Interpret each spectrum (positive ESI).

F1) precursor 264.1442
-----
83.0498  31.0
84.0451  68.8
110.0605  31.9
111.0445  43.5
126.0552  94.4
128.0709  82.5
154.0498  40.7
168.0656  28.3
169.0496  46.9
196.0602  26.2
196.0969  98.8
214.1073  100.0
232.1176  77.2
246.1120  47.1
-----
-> Ion C11H22NO6+, likely [M+H]+ of C11H21NO6; structure open. Class: Organooxygen compounds. Eluted at 114 s.
Annotated peaks: 83.0498 C5H7O+; 84.0451 C4H6NO+; 110.0605 C6H8NO+; 111.0445 C6H7O2+; 126.0552 C6H8NO2+; 128.0709 C6H10NO2+; 168.0656 C8H10NO3+ (loss of C3H12O3); 169.0496 C8H9O4+ (loss of C3H13NO2); 196.0969 C10H14NO3+ (loss of CH8O3); 214.1073 C10H16NO4+ (loss of CH6O2)

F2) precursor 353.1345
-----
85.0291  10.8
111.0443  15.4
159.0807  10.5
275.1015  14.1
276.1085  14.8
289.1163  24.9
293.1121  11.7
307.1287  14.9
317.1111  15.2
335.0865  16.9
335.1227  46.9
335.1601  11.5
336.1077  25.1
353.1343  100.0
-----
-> Ion formula C16H21N2O7+; adduct and structure open. This scan alone may not settle the call. Eluted at 99 s.
Annotated peaks: 85.0291 C4H5O2+; 111.0443 C6H7O2+; 159.0807 C11H11O+; 275.1015 C11H17NO7+•; 276.1085 C11H18NO7+ (loss of C5H3N); 289.1163 C12H19NO7+•; 336.1077 C16H18NO7+ (loss of NH3); 353.1343 precursor

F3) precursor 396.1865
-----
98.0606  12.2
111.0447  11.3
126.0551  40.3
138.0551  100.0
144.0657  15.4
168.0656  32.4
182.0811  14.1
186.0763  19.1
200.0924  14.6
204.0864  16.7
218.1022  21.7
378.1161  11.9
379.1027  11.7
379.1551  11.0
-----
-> [M+H]+ of C16H29NO10; a weak lead is COC1OC(C)C(OC2OC(CO)C(O)C(OC)C2NC(C)=O)C(O)C1O or something close to it. Class: Organooxygen compounds. Eluted at 130 s.
Annotated peaks: 98.0606 C5H8NO+; 111.0447 C6H7O2+; 126.0551 C6H8NO2+; 138.0551 C7H8NO2+; 144.0657 C6H10NO3+; 168.0656 C8H10NO3+; 182.0811 C9H12NO3+; 186.0763 C8H12NO4+; 200.0924 C9H14NO4+; 218.1022 C9H16NO5+

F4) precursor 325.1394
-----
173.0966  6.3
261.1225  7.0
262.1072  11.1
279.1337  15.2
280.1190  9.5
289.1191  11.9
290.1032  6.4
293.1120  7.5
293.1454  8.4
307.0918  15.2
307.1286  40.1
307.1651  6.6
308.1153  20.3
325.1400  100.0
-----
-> Ion formula C15H21N2O6+; adduct and structure open. Eluted at 108 s.
Annotated peaks: 173.0966 C12H13O+; 280.1190 C14H18NO5+ (loss of CH3NO); 289.1191 C15H17N2O4+ (loss of 2 H2O); 290.1032 C15H16NO5+ (loss of H2O + NH3); 308.1153 C15H18NO6+ (loss of NH3); 325.1400 precursor

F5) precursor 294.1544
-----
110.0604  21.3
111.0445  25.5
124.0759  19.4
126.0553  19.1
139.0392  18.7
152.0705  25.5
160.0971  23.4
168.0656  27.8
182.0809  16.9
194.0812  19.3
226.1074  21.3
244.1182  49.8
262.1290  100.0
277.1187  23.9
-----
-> Ion C12H24NO7+, likely [M+H]+ of C12H23NO7; structure open. This scan alone may not settle the call. Eluted at 127 s.
Annotated peaks: 110.0604 C6H8NO+; 111.0445 C6H7O2+; 124.0759 C7H10NO+; 126.0553 C6H8NO2+; 139.0392 C7H7O3+; 152.0705 C8H10NO2+; 160.0971 C7H14NO3+; 182.0809 C9H12NO3+; 194.0812 C10H12NO3+; 226.1074 C11H16NO4+ (loss of CH8O3); 244.1182 C11H18NO5+ (loss of CH6O2); 262.1290 C11H20NO6+ (loss of CH4O)

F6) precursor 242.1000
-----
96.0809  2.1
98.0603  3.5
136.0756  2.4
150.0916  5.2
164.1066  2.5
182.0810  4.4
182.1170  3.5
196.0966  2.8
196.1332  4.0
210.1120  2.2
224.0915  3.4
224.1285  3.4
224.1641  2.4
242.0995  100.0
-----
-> Ion formula C9H17NNaO5+; adduct and structure open. This ion alone may not settle the call. Eluted at 105 s.

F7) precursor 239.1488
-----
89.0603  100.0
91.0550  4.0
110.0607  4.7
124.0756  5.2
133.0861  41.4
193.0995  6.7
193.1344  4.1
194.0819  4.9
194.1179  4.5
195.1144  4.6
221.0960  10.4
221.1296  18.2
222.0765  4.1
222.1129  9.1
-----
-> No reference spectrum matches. Candidate ion formulas, none certain: C10H23O6+ (35% of fragment height). Fragments with one fitting formula: 89.0603 C4H9O2+. Commonly read as 89.0603 (polyethylene glycol unit), though other structures fit. Eluted at 132 s.

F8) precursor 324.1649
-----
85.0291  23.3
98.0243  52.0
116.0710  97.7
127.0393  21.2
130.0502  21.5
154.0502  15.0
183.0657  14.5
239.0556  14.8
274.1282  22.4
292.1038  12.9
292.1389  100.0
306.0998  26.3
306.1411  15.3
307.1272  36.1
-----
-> Tentative composition C13H26NO8+. This ion alone may not settle the call. Eluted at 108 s.
Annotated peaks: 85.0291 C4H5O2+; 98.0243 C4H4NO2+; 116.0710 C5H10NO2+; 127.0393 C6H7O3+; 130.0502 C5H8NO3+; 154.0502 C7H8NO3+

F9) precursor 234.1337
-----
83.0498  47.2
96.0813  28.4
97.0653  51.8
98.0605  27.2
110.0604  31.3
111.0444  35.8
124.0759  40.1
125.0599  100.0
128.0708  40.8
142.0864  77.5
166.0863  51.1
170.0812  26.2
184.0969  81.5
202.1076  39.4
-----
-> [M+H]+ of C10H19NO5; a weak lead is N-(4-hydroxy-2,5-dimethoxy-6-methyloxan-3-yl)acetamide, COC1OC(C)C(OC)C(O)C1NC(C)=O or something close to it. Class: Organooxygen compounds. Eluted at 131 s.
Annotated peaks: 83.0498 C5H7O+; 96.0813 C6H10N+; 97.0653 C6H9O+; 98.0605 C5H8NO+; 110.0604 C6H8NO+; 111.0444 C6H7O2+; 124.0759 C7H10NO+; 125.0599 C7H9O2+; 128.0708 C6H10NO2+; 142.0864 C7H12NO2+ (loss of C3H8O3); 166.0863 C9H12NO2+ (loss of CH8O3); 170.0812 C8H12NO3+ (loss of C2H8O2); 184.0969 C9H14NO3+ (loss of CH6O2); 202.1076 C9H16NO4+ (loss of CH4O)

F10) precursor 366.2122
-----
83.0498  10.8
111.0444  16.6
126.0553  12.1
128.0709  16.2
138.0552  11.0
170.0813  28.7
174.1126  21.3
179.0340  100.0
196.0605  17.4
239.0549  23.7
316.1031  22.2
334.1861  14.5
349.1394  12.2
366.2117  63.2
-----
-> Ion C16H32NO8+, likely [M+H]+ of C16H31NO8; structure open. This scan alone may not settle the call. Eluted at 132 s.
Annotated peaks: 83.0498 C5H7O+; 111.0444 C6H7O2+; 126.0553 C6H8NO2+; 128.0709 C6H10NO2+; 138.0552 C7H8NO2+; 170.0813 C8H12NO3+; 174.1126 C8H16NO3+; 179.0340 C9H7O4+; 196.0605 C9H10NO4+; 334.1861 C15H28NO7+ (loss of CH4O); 366.2117 precursor

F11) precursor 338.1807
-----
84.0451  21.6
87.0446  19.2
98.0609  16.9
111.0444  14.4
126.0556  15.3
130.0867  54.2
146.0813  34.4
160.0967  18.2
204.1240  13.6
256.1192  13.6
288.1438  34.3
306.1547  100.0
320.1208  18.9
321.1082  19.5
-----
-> Ion C14H28NO8+, likely [M+H]+ of C14H27NO8; structure open. Eluted at 109 s.
Annotated peaks: 84.0451 C4H6NO+; 87.0446 C4H7O2+; 98.0609 C5H8NO+; 111.0444 C6H7O2+; 126.0556 C6H8NO2+; 130.0867 C6H12NO2+; 146.0813 C6H12NO3+; 160.0967 C7H14NO3+; 204.1240 C9H18NO4+; 256.1192 C12H18NO5+ (loss of C2H10O3); 306.1547 C13H24NO7+ (loss of CH4O)

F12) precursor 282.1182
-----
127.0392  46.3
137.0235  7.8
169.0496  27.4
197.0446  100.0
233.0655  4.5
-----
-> Ion C10H20NO8+, likely [M+NH4]+ of C10H16O8; structure open. Eluted at 131 s.
Annotated peaks: 127.0392 C6H7O3+; 137.0235 C7H5O3+; 169.0496 C8H9O4+; 197.0446 C9H9O5+ (loss of CH11NO3); 233.0655 C9H13O7+ (loss of CH7NO)

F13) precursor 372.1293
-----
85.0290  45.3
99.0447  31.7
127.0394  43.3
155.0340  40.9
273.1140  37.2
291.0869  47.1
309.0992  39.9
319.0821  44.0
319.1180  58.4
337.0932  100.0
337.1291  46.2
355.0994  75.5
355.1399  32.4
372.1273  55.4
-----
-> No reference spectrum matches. No confident formula. Mass differences fit H2O + NH3 to 337.0932. Fragments with one fitting formula: 127.0394 C6H7O3+, 99.0447 C5H7O2+, 85.0290 C4H5O2+. Eluted at 129 s.

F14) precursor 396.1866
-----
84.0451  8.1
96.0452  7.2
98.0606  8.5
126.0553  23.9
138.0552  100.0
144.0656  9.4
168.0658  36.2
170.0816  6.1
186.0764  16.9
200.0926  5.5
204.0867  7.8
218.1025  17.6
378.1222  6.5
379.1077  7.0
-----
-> [M+H]+ of C16H29NO10; a weak lead is COC1OC(C)C(OC2OC(CO)C(O)C(OC)C2NC(C)=O)C(O)C1O or something close to it. Class: Organooxygen compounds. Eluted at 97 s.
Annotated peaks: 84.0451 C4H6NO+; 96.0452 C5H6NO+; 98.0606 C5H8NO+; 126.0553 C6H8NO2+; 138.0552 C7H8NO2+; 144.0656 C6H10NO3+; 168.0658 C8H10NO3+; 170.0816 C8H12NO3+; 186.0764 C8H12NO4+; 200.0926 C9H14NO4+; 204.0867 C8H14NO5+; 218.1025 C9H16NO5+

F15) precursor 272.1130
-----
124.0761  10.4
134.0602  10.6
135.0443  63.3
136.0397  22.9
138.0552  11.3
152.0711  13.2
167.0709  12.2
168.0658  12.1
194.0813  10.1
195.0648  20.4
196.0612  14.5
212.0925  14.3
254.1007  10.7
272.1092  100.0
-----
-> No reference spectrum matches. No confident formula. Mass differences fit C2H4O2 to 212.0925. Fragments with one fitting formula: 152.0711 C8H10NO2+, 124.0761 C7H10NO+. Eluted at 102 s.

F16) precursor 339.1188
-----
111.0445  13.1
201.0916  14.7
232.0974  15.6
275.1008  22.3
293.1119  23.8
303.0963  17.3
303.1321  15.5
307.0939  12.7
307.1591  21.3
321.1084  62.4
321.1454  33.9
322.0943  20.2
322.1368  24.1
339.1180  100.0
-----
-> Tentative composition C15H19N2O7+. Eluted at 103 s.
Annotated peaks: 111.0445 C6H7O2+; 201.0916 C13H13O2+; 232.0974 C13H14NO3+; 275.1008 C11H17NO7+•; 307.0939 C14H15N2O6+ (loss of CH4O); 321.1084 C15H17N2O6+ (loss of H2O); 322.0943 C15H16NO7+ (loss of NH3); 339.1180 precursor

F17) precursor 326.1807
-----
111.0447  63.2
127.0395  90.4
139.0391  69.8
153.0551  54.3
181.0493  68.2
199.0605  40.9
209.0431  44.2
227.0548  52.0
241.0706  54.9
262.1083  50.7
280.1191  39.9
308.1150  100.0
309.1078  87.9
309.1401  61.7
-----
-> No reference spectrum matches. No confident formula. Fragments with one fitting formula: 153.0551 C8H9O3+, 127.0395 C6H7O3+, 111.0447 C6H7O2+. Eluted at 116 s.

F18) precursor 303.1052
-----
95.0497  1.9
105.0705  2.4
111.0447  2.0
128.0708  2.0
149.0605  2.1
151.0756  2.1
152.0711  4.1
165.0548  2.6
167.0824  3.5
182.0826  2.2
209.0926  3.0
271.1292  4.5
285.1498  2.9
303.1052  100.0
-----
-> Ion formula C11H20NaO8+; adduct and structure open. This ion alone may not settle the call. Eluted at 109 s.

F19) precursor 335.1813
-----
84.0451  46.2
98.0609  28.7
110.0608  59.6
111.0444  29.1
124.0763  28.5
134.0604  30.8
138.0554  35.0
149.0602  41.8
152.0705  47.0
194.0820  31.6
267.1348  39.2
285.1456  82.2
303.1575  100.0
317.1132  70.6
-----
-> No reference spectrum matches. No confident formula. Fragments with one fitting formula: 124.0763 C7H10NO+, 111.0444 C6H7O2+, 110.0608 C6H8NO+, 98.0609 C5H8NO+, 84.0451 C4H6NO+. Commonly read as 84.0451 (glutamate or glutamine fragment), though other structures fit. Eluted at 107 s.

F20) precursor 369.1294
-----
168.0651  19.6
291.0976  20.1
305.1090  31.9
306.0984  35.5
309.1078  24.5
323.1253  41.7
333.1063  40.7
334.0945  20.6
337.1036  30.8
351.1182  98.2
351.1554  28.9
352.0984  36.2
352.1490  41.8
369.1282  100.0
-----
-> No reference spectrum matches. No confident formula. Mass differences fit CH4O to 337.1036, H2O + NH3 to 334.0945, CH2O2 to 323.1253. Eluted at 122 s.

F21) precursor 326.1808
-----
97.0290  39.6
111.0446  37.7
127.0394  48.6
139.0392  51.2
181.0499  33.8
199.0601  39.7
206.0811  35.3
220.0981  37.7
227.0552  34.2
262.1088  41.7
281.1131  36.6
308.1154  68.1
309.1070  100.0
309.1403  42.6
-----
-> Tentative composition C13H28NO8+. This ion alone may not settle the call. Eluted at 91 s.

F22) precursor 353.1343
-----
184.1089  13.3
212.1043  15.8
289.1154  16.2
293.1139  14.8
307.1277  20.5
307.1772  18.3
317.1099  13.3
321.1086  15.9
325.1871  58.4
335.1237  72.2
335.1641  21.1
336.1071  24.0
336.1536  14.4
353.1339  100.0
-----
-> Tentative composition C16H21N2O7+. Eluted at 131 s.
Annotated peaks: 212.1043 C11H16O4+•; 293.1139 C14H17N2O5+ (loss of C2H4O2); 321.1086 C15H17N2O6+ (loss of CH4O); 335.1237 C16H19N2O6+ (loss of H2O); 353.1339 precursor

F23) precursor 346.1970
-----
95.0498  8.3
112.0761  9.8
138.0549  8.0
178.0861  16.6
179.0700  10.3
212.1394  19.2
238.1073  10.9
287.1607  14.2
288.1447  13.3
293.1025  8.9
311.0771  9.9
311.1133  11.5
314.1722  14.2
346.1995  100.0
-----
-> Tentative composition C15H28N3O6+. Eluted at 125 s.
Annotated peaks: 95.0498 C6H7O+; 112.0761 C6H10NO+; 138.0549 C7H8NO2+; 178.0861 C10H12NO2+; 212.1394 C10H18N3O2+; 287.1607 C13H23N2O5+ (loss of C2H5NO); 288.1447 C13H22NO6+ (loss of C2H6N2); 314.1722 C14H24N3O5+ (loss of CH4O); 346.1995 precursor

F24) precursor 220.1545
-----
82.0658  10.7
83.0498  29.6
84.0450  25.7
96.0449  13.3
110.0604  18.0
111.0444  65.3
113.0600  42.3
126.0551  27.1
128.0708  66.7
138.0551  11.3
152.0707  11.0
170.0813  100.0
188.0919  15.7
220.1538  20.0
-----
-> Ion C10H22NO4+, likely [M+H]+ of C10H21NO4; structure open. Eluted at 110 s.

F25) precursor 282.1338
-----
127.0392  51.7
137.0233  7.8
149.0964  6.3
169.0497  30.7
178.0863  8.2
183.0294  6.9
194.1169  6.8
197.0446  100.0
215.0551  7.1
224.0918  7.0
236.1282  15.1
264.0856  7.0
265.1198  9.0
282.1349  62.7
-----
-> Likely CC(=O)CC(C)NC(Cc1ccc(O)c(O)c1)C(=O)O or a close isomer (C14H19NO5, [M+H]+). Eluted at 120 s.
Annotated peaks: 127.0392 C6H7O3+; 137.0233 C7H5O3+; 149.0964 C10H13O+; 169.0497 C8H9O4+; 178.0863 C10H12NO2+; 183.0294 C8H7O5+ (loss of C6H13N); 197.0446 C9H9O5+ (loss of C5H11N); 224.0918 C11H14NO4+ (loss of C3H6O); 236.1282 C13H18NO3+ (loss of CH2O2); 282.1349 precursor

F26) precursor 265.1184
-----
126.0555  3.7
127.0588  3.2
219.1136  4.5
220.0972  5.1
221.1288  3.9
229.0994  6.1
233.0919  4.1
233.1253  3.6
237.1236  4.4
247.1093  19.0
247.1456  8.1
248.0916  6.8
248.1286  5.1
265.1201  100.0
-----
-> Ion C13H17N2O4+, likely [M+H]+ of C13H16N2O4; structure open. Eluted at 117 s.
Annotated peaks: 126.0555 C6H8NO2+; 219.1136 C12H15N2O2+ (loss of CH2O2); 220.0972 C12H14NO3+ (loss of CH3NO); 221.1288 C12H17N2O2+ (loss of CO2); 237.1236 C12H17N2O3+ (loss of CO); 247.1093 C13H15N2O3+ (loss of H2O); 265.1201 precursor
Candidates for C13H16N2O4 [M+H]+, with the chance of each: 10% COc1ccc(C2=NNC(=O)CC2CO)cc1OC; 90% not listed

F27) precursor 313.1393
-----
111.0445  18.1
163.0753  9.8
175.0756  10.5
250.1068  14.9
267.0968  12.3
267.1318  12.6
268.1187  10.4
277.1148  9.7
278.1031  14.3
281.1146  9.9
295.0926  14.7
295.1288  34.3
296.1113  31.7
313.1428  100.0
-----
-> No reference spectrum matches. No confident formula. Mass differences fit H2O to 295.1288, CH4O to 281.1146, H2O + NH3 to 278.1031, CH3NO to 268.1187. Fragments with one fitting formula: 111.0445 C6H7O2+. Eluted at 128 s.

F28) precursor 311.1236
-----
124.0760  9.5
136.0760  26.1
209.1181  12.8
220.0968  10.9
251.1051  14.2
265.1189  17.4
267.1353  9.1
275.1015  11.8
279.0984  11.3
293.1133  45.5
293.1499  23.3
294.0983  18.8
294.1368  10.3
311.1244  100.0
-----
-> [M+H]+ of C14H18N2O6; a weak lead is NC(=O)CCC(NC(Cc1ccc(O)cc1)C(=O)O)C(=O)O or something close to it. Class: Carboxylic acids and derivatives. Eluted at 109 s.
Annotated peaks: 124.0760 C7H10NO+; 136.0760 C8H10NO+; 209.1181 C12H17O3+; 220.0968 C12H14NO3+ (loss of C2H5NO3); 265.1189 C13H17N2O4+ (loss of CH2O2); 267.1353 C13H19N2O4+ (loss of CO2); 279.0984 C13H15N2O5+ (loss of CH4O); 293.1133 C14H17N2O5+ (loss of H2O); 294.0983 C14H16NO6+ (loss of NH3); 311.1244 precursor
Candidates for C14H18N2O6 [M+H]+, with the chance of each: 17% NC(=O)CCC(NC(Cc1ccc(O)cc1)C(=O)O)C(=O)O; 83% not listed

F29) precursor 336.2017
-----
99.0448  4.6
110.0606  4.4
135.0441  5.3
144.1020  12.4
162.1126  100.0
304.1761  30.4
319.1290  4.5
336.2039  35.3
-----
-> Ion C15H30NO7+, likely [M+H]+ of C15H29NO7; structure open. Eluted at 111 s.
Annotated peaks: 99.0448 C5H7O2+; 110.0606 C6H8NO+; 135.0441 C8H7O2+; 144.1020 C7H14NO2+; 162.1126 C7H16NO3+; 304.1761 C14H26NO6+ (loss of CH4O); 336.2039 precursor

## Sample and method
Source given for the study: environmental samples
Instrument: Q Exactive
Preparation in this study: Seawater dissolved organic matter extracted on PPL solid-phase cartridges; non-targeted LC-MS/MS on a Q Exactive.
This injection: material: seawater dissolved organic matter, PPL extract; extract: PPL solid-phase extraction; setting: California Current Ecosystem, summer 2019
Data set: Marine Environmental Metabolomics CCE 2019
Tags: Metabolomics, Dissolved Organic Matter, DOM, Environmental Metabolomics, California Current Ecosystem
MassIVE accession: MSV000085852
